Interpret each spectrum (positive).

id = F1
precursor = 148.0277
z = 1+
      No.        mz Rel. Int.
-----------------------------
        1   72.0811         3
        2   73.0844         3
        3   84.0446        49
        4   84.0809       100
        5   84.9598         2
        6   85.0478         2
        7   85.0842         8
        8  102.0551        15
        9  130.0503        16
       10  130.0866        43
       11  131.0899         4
Small ions: 84.0446 C4H6NO+. Formula: undetermined. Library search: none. It comes off at 13 s.

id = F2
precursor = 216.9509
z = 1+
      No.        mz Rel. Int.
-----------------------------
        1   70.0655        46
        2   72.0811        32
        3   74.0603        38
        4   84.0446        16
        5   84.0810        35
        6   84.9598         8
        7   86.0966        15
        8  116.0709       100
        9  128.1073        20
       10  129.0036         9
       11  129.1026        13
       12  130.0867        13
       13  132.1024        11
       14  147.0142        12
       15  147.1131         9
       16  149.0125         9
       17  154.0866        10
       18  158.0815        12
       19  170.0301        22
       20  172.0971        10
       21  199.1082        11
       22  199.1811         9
Formula: undetermined. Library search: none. It comes off at 15 s.

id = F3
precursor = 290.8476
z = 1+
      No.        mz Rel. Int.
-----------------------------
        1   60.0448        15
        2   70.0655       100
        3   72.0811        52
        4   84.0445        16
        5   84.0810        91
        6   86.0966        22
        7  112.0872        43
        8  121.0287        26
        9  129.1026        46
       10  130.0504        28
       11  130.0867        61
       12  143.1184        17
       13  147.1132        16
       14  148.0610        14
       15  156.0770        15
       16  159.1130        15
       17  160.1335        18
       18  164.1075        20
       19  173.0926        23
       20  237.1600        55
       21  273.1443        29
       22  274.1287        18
Small ions: 86.0966 C5H12N+, 84.0810 C5H10N+, 84.0445 C4H6NO+, 72.0811 C4H10N+, 70.0655 C4H8N+, 60.0448 C2H6NO+. Formula: undetermined. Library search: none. It comes off at 16 s.

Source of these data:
Species: Homo sapiens
Instrument: Q Exactive
Preparation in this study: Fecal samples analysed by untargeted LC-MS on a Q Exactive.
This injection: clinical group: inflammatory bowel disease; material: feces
Title: IBD Stool Samples Metabolomics
